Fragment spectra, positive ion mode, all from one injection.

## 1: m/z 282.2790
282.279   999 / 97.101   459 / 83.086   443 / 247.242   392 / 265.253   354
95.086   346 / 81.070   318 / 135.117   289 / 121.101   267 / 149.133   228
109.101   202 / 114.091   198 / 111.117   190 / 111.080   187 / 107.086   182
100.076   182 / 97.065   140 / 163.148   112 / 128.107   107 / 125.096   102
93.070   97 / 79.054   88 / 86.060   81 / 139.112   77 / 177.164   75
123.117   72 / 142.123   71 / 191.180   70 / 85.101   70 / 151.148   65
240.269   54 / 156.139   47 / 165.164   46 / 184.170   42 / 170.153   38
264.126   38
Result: A weak lead: FA 18:1 amide, C18H35NO, [M+H]+. Estimated probability 0.64. It comes off at 0.0 min.
Peak formulas, by exact mass: 79.054 = C6H7+; 81.070 = C6H9+; 83.086 = C6H11+; 85.101 = C6H13+; 86.060 = C4H8NO+; 93.070 = C7H9+; 95.086 = C7H11+; 97.065 = C6H9O+; 97.101 = C7H13+; 100.076 = C5H10NO+; 107.086 = C8H11+; 109.101 = C8H13+; 111.080 = C7H11O+; 111.117 = C8H15+; 114.091 = C6H12NO+; 121.101 = C9H13+; 123.117 = C9H15+; 125.096 = C8H13O+; 128.107 = C7H14NO+; 135.117 = C10H15+; 139.112 = C9H15O+; 142.123 = C8H16NO+; 149.133 = C11H17+; 151.148 = C11H19+; 156.139 = C9H18NO+; 165.164 = C12H21+; 170.153 = C10H20NO+; 184.170 = C11H22NO+ (loss of C7H14); 240.269 = C16H34N+ (loss of C2H2O); 247.242 = C18H31+ (loss of H2O + NH3); 265.253 = C18H33O+ (loss of NH3); 282.279 = C18H36NO+ (precursor)

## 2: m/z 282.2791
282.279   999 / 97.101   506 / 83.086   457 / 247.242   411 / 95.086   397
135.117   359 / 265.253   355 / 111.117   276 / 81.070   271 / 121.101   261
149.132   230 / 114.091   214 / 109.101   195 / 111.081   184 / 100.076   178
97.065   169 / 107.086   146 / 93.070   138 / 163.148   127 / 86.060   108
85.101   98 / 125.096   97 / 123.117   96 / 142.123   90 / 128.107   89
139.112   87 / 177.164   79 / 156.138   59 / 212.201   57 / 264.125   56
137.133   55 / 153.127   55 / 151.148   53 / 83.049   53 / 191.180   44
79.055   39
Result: A weak lead: FA 18:1 amide, C18H35NO, [M+H]+. Estimated probability 0.64. It comes off at 0.4 min.
Peak formulas, by exact mass: 79.055 = C6H7+; 81.070 = C6H9+; 83.049 = C5H7O+; 83.086 = C6H11+; 85.101 = C6H13+; 86.060 = C4H8NO+; 93.070 = C7H9+; 95.086 = C7H11+; 97.065 = C6H9O+; 97.101 = C7H13+; 100.076 = C5H10NO+; 107.086 = C8H11+; 109.101 = C8H13+; 111.081 = C7H11O+; 111.117 = C8H15+; 114.091 = C6H12NO+; 121.101 = C9H13+; 123.117 = C9H15+; 125.096 = C8H13O+; 128.107 = C7H14NO+; 135.117 = C10H15+; 137.133 = C10H17+; 139.112 = C9H15O+; 142.123 = C8H16NO+; 149.132 = C11H17+; 151.148 = C11H19+; 153.127 = C10H17O+; 156.138 = C9H18NO+; 212.201 = C13H26NO+ (loss of C5H10); 247.242 = C18H31+ (loss of H2O + NH3); 265.253 = C18H33O+ (loss of NH3); 282.279 = C18H36NO+ (precursor)

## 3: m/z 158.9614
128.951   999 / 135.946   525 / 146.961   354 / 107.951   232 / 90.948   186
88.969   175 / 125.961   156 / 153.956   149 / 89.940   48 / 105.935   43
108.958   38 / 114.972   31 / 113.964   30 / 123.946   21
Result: Likely inorganic or metal-containing ion. Estimated probability 0.80. It comes off at 0.5 min.

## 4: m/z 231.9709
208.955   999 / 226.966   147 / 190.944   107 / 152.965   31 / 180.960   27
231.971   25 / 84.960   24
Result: Likely inorganic or metal-containing ion. Estimated probability 0.80. It comes off at 0.5 min.

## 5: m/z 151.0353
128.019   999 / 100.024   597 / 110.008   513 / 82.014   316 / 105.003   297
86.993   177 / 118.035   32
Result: Probably not a sample metabolite as such: magnesium adduct ion, MgC5H7N2O2+. Estimated probability 0.79. It comes off at 0.6 min.

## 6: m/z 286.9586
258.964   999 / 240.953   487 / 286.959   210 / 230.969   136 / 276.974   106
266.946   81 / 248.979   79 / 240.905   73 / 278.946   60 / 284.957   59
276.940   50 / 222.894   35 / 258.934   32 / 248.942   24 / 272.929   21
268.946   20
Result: Likely inorganic or metal-containing ion. Estimated probability 0.80. It comes off at 0.6 min.

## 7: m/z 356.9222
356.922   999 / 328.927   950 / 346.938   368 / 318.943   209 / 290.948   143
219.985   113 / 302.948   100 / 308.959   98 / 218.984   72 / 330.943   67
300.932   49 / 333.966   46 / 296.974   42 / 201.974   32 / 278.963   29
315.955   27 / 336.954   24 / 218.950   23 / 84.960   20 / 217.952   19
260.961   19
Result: Likely inorganic or metal-containing ion. Estimated probability 0.80. It comes off at 0.6 min.

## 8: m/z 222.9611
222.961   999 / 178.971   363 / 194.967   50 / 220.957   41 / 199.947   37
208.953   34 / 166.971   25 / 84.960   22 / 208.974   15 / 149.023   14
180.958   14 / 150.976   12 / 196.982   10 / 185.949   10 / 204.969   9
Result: Likely inorganic or metal-containing ion. Estimated probability 0.80. It comes off at 0.6 min.

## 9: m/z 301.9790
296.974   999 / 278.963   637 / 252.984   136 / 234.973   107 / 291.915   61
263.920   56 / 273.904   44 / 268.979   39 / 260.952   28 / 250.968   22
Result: Likely inorganic or metal-containing ion. Estimated probability 0.80. It comes off at 0.6 min.

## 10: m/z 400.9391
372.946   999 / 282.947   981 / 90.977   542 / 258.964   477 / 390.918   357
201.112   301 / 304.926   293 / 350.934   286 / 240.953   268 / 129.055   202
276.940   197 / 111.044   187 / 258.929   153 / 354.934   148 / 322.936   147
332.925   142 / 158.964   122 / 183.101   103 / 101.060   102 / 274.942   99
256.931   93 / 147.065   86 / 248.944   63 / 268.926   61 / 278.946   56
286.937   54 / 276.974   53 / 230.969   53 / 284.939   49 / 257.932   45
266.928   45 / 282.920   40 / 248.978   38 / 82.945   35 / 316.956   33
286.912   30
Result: Likely inorganic or metal-containing ion. This scan alone may not settle the call. Estimated probability 0.78. It comes off at 0.6 min.

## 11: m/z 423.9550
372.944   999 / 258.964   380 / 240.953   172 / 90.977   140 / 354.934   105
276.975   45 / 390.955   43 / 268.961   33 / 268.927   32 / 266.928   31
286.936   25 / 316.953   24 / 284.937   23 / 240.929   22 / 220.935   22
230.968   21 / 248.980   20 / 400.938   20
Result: Likely inorganic or metal-containing ion. Estimated probability 0.80. It comes off at 0.6 min.

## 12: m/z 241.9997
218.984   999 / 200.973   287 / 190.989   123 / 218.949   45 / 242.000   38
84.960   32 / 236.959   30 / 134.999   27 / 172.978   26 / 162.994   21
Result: Likely inorganic or metal-containing ion. Estimated probability 0.80. It comes off at 0.6 min.

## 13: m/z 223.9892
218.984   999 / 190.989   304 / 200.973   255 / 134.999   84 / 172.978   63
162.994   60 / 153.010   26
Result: Likely metal adduct ion. Estimated probability 0.58. It comes off at 0.6 min.

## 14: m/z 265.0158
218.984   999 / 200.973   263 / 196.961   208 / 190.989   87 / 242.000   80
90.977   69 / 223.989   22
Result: Likely metal adduct ion. Estimated probability 0.66. It comes off at 0.6 min.

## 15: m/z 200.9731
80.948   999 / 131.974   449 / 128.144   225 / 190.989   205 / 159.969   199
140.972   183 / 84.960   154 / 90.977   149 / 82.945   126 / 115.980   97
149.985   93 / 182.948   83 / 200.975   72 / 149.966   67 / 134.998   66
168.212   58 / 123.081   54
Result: Likely inorganic or metal-containing ion. Estimated probability 0.80. It comes off at 0.6 min.

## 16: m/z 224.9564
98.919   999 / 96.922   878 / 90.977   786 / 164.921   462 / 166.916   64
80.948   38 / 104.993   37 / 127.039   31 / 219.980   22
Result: Likely inorganic or metal-containing ion. Estimated probability 0.80. It comes off at 0.6 min.

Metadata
Source given for the study: environmental samples
Instrument: Q Exactive
Study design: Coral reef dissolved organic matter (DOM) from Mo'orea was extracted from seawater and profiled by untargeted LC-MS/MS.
Method: Q Exactive LC-MS/MS, PPL extract
Setting: coral reef, Mo'orea
Material: seawater DOM (PPL extract)
Dataset: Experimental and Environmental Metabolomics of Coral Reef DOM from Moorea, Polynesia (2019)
